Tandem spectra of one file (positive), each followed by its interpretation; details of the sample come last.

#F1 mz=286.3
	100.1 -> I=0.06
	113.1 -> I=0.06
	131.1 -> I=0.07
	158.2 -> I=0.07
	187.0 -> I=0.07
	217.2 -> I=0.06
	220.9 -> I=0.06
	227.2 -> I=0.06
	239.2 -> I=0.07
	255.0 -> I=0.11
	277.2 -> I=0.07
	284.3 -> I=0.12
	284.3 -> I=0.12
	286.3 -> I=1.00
Ion formula probably C18H40NO+. A better scan would help confirm this. It comes off at 9.8 min.

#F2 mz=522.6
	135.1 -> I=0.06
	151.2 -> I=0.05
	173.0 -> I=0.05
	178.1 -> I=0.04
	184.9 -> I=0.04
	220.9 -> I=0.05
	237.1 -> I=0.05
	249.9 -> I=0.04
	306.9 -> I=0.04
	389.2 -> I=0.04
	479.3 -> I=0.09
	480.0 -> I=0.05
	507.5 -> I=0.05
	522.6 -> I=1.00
Ion formula probably C36H76N+. A better scan would help confirm this. It comes off at 9.3 min.

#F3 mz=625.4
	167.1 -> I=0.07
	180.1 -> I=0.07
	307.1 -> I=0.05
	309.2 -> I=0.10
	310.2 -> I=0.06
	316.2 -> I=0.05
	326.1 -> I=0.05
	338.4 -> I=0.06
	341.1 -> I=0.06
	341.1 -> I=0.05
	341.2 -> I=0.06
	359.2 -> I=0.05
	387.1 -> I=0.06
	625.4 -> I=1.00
Ion formula probably C32H58NaO10+. Another ion of the same compound would help confirm this. It comes off at 5.4 min.

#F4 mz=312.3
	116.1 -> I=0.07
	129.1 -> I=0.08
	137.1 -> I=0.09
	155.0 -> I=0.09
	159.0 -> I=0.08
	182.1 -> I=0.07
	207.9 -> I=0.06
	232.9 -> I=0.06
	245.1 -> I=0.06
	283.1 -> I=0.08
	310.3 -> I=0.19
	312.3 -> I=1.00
Ion formula probably C20H42NO+. A better scan would help confirm this. It comes off at 9.5 min.

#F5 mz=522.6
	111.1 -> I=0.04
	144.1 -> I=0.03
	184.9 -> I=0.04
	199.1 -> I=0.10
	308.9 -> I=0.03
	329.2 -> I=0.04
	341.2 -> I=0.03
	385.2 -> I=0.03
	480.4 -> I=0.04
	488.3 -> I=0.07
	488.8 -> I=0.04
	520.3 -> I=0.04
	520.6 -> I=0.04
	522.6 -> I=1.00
Ion formula probably C36H76N+. A better scan would help confirm this. It comes off at 9.8 min.

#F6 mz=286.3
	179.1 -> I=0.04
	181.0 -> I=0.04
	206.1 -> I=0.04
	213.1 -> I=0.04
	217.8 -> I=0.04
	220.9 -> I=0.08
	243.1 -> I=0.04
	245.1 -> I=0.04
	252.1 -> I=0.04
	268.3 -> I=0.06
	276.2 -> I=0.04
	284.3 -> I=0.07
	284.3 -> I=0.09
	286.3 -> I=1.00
Ion formula probably C18H40NO+. A better scan would help confirm this. It comes off at 7.1 min.

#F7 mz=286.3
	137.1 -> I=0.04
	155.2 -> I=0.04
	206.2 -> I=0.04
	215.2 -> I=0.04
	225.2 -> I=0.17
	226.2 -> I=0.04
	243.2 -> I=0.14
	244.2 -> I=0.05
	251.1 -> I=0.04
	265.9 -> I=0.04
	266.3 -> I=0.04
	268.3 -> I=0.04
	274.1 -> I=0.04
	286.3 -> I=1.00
Ion formula probably C18H40NO+. A better scan would help confirm this. It comes off at 8.2 min.

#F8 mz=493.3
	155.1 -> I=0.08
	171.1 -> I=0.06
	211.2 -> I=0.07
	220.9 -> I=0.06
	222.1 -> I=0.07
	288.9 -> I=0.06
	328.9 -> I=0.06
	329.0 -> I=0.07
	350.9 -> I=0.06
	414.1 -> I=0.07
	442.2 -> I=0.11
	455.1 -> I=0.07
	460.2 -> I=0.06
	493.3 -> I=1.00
Ion formula probably C26H46NaO7+. Another ion of the same compound would help confirm this. It comes off at 5.5 min.

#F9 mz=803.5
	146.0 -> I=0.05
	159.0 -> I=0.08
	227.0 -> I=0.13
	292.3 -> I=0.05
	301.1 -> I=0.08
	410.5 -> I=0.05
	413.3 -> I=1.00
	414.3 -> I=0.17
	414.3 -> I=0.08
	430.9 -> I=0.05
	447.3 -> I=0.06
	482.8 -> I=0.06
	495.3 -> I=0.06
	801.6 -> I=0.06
Ion formula probably C48H76NaO8+. It comes off at 10.1 min.

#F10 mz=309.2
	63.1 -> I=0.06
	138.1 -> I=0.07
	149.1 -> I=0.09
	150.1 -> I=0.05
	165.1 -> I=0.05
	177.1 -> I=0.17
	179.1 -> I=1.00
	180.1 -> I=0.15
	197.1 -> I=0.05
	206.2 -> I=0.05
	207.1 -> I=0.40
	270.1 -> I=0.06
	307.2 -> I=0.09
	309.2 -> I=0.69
Likely formula C16H30O4 ([M+Na]+, ion C16H30NaO4+). A better scan would help confirm this. It comes off at 5.3 min.

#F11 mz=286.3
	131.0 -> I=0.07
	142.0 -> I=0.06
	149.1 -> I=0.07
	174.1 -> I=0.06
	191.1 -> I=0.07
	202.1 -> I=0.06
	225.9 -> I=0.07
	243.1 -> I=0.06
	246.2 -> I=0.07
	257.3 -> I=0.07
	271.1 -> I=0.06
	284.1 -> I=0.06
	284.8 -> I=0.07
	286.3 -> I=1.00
Ion formula probably C18H40NO+. A better scan would help confirm this. It comes off at 6.5 min.

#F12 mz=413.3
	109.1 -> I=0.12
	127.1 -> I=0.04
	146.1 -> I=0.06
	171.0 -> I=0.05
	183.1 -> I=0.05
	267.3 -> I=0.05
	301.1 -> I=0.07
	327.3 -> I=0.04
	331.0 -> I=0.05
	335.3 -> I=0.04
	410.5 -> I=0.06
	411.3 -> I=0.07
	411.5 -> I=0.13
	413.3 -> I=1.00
Ion formula probably C24H38NaO4+. A better scan would help confirm this. It comes off at 10.1 min.

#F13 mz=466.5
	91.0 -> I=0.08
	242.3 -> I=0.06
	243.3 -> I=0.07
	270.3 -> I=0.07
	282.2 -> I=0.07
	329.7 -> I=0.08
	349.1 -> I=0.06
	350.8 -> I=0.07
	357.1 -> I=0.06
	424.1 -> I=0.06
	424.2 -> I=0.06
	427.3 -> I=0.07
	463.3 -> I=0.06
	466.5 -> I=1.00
Ion formula probably C32H68N+. A better scan would help confirm this. It comes off at 10.2 min.

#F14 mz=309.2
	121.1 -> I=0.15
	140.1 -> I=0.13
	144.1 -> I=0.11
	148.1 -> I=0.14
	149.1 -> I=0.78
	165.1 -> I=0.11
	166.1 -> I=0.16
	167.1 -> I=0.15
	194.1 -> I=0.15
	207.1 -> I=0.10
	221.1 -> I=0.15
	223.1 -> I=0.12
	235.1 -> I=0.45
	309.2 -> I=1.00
Ion formula C16H30NaO4+; adduct and structure open. A better scan would help confirm this. It comes off at 4.8 min.

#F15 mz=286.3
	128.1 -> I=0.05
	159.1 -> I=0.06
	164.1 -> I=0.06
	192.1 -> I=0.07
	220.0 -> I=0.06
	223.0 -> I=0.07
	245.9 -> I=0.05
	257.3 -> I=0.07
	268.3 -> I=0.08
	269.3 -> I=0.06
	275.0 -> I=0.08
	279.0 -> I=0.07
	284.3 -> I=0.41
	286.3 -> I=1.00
Ion formula probably C18H40NO+. A better scan would help confirm this. It comes off at 8.9 min.

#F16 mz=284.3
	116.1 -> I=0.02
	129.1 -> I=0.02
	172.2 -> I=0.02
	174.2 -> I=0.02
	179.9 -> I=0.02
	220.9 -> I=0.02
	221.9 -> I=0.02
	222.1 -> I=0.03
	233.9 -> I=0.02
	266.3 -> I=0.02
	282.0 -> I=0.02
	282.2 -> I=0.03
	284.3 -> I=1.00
Ion formula probably C18H38NO+. A better scan would help confirm this. It comes off at 10.1 min.

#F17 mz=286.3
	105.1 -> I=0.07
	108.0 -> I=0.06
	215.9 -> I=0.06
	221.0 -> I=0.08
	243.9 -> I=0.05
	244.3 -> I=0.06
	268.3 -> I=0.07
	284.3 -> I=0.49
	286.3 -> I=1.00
Ion formula C18H40NO+; adduct and structure open. A better scan would help confirm this. It comes off at 10.7 min.

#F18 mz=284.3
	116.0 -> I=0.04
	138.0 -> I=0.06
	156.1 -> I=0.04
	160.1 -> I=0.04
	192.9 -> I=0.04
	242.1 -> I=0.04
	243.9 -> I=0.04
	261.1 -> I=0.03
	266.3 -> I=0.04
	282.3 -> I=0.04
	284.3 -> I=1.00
Ion formula probably C18H38NO+. It comes off at 10.5 min.

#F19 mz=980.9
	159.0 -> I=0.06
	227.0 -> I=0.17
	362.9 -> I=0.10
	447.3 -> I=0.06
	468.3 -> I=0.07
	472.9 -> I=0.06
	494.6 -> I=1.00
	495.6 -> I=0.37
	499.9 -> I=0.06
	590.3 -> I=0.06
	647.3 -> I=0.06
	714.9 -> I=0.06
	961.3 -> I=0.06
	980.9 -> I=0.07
Ion formula probably C60H118NO8+. It comes off at 10.4 min.
Structure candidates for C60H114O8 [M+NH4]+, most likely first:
  Sorbitan tristearate, CCCCCCCCCCCCCCCCCC(=O)OCC(OC(=O)CCCCCCCCCCCCCCCCC)C1OCC(O)C1OC(=O)CCCCCCCCCCCCCCCCC 0.21
  other 0.79

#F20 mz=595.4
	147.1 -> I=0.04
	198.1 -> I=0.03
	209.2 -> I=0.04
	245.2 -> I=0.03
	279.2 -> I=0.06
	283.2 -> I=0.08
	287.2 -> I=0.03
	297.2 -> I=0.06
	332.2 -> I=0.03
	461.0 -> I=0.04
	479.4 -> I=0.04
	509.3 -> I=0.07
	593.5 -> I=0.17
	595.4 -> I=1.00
Ion formula probably C31H56NaO9+. Another ion of the same compound would help confirm this. It comes off at 6.3 min.

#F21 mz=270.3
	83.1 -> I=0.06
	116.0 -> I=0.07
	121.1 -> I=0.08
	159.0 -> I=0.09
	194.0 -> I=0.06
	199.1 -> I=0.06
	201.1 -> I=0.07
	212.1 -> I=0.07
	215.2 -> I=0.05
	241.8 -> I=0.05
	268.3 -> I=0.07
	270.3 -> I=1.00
Ion formula probably C17H36NO+. A better scan would help confirm this. It comes off at 9.4 min.

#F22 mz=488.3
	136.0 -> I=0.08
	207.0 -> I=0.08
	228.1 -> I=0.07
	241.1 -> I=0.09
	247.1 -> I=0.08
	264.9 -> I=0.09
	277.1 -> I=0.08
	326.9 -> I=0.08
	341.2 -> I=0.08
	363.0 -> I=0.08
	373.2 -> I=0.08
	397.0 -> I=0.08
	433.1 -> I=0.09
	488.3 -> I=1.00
Ion formula probably C26H43NNaO6+. A better scan would help confirm this. It comes off at 2.9 min.

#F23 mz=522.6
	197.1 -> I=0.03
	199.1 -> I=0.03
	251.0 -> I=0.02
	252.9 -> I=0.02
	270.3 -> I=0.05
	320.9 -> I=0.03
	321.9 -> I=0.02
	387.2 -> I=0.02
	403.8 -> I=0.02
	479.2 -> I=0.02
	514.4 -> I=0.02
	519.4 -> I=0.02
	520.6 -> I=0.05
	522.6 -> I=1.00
Ion formula probably C36H76N+. A better scan would help confirm this. It comes off at 10.3 min.

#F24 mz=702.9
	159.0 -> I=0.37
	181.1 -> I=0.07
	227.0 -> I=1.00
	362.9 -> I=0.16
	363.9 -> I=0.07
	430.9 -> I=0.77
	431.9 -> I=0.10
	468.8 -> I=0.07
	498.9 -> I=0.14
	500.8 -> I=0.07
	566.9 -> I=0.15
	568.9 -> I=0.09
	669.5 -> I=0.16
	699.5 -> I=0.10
Likely salt cluster ion: C10H6O16F6Na9+. A better scan would help confirm this. It comes off at 11.0 min.

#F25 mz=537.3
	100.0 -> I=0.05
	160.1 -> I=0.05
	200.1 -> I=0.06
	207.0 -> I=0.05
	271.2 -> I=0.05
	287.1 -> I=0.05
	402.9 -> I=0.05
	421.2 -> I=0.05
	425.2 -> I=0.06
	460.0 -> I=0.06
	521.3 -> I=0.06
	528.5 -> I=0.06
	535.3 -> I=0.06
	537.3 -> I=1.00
Ion formula probably C28H50NaO8+. A better scan would help confirm this. It comes off at 5.5 min.

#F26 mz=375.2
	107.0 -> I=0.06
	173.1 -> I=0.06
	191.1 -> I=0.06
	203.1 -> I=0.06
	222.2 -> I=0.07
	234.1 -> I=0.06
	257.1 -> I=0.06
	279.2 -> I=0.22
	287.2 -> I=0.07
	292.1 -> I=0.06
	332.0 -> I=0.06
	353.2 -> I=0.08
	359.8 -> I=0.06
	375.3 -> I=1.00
Ion formula probably C21H36NaO4+. Another ion of the same compound would help confirm this. It comes off at 6.4 min.

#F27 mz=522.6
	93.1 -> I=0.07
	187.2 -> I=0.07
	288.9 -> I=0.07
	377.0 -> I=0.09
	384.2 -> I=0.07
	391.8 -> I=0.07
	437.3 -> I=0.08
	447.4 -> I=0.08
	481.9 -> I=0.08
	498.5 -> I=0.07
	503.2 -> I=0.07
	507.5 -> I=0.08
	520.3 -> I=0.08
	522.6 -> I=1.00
Ion formula probably C36H76N+. A better scan would help confirm this. It comes off at 1.0 min.

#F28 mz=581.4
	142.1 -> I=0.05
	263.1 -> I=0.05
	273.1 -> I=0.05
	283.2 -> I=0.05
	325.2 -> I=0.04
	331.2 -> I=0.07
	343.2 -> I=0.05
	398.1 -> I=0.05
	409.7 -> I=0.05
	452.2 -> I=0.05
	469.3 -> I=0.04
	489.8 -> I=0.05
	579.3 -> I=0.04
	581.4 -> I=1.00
Ion formula probably C30H54NaO9+. Another ion of the same compound would help confirm this. It comes off at 5.4 min.

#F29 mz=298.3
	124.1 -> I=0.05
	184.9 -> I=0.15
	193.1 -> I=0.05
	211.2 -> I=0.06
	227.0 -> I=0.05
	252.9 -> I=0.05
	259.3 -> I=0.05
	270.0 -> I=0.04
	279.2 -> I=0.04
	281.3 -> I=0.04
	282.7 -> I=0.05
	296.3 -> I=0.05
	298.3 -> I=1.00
Ion formula probably C19H40NO+. A better scan would help confirm this. It comes off at 10.4 min.

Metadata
Source: Cyanobacteria
Instrument: maXis
Preparation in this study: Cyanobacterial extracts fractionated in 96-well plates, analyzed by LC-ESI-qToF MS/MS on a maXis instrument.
Run details: method: LC-ESI-qToF MS/MS, maXis
Data set: Cyanobacteria
Accession: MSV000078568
